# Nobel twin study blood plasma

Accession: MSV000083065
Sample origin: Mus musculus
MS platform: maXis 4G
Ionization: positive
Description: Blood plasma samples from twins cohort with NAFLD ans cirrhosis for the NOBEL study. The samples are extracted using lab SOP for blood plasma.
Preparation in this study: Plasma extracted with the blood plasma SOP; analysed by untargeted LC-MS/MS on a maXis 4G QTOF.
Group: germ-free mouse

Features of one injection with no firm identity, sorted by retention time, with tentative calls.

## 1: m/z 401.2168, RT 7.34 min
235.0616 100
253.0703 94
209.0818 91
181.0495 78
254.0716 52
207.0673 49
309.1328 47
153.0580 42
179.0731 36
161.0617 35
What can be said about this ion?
Best ion formula, uncertain: C20H33O8+. Much of the strong signal is not assigned to this ion.

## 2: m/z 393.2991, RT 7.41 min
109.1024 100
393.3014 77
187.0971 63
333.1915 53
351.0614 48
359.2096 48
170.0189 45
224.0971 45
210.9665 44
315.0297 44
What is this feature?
Best ion formula, uncertain: C24H41O4+. Much of the strong signal is not assigned to this ion.

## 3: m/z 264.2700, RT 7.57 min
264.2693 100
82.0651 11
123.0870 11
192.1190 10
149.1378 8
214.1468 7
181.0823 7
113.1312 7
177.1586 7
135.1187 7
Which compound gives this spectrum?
Fragments with one fitting formula: 82.0651 C5H8N+.

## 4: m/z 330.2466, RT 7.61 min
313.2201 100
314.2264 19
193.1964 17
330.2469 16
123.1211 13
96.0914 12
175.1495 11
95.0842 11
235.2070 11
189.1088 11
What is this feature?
Formula candidates: C18H36NO2S+, score 0.22.

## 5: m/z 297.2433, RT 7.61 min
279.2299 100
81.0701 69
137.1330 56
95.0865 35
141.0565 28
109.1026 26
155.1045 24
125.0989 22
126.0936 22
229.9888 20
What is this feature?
Best ion formula, uncertain: C18H33O3+. Much of the strong signal is not assigned to this ion.

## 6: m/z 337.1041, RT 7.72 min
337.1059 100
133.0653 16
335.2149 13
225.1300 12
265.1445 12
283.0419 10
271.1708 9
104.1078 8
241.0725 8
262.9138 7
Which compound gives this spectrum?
Fragments with one fitting formula: 104.1078 C5H14NO+. Commonly read as 104.1078 (choline), though other structures fit.

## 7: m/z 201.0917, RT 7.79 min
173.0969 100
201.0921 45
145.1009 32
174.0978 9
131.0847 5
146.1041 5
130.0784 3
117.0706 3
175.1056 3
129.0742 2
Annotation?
Best ion formula, uncertain: C13H13O2+. This ion alone may not settle the call.
Peak formulas, by exact mass: 173.0969 C12H13O+ loss of CO | 201.0921 C13H13O2+ (precursor)

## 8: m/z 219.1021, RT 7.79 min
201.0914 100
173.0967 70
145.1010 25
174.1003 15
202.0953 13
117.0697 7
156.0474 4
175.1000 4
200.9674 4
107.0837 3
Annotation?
Best ion formula, uncertain: C13H15O3+. This ion alone may not settle the call.
Peak formulas, by exact mass: 117.0697 C9H9+ loss of C4H6O3 | 145.1010 C11H13+ loss of C2H2O3 | 173.0967 C12H13O+ loss of CH2O2 | 201.0914 C13H13O2+ loss of H2O

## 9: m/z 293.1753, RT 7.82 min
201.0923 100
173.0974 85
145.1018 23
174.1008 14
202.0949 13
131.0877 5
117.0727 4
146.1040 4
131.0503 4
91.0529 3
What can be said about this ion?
Fragments with one fitting formula: 145.1018 C11H13+. Formula candidates: C17H25O4+, score 0.31.

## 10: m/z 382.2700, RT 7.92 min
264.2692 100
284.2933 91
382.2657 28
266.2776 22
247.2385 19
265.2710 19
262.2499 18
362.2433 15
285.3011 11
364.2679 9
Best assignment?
Best ion formula, uncertain: C18H41NO5P+. A better scan would help confirm this.

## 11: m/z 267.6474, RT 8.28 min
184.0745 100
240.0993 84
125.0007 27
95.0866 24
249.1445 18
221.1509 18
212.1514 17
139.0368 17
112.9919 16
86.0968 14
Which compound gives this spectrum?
Unassigned.

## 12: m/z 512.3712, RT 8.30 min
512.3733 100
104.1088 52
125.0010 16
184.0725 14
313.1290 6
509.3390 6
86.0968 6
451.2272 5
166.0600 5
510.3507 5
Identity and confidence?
Likely formula C25H54NO7P ([M+H]+, ion C25H55NO7P+).

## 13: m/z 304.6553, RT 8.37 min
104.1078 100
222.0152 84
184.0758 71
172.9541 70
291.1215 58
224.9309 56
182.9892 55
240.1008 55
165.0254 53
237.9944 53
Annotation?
Fragments with one fitting formula: 104.1078 C5H14NO+. Commonly read as 104.1078 (choline), though other structures fit.

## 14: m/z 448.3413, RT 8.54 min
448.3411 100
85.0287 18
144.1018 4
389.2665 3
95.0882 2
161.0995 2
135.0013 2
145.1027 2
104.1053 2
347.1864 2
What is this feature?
Fragments with one fitting formula: 85.0287 C4H5O2+.

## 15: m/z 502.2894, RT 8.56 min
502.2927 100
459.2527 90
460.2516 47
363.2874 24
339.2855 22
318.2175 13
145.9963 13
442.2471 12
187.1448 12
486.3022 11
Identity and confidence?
Probably LPE 18:1, C23H46NO7P, as [M+Na]+.
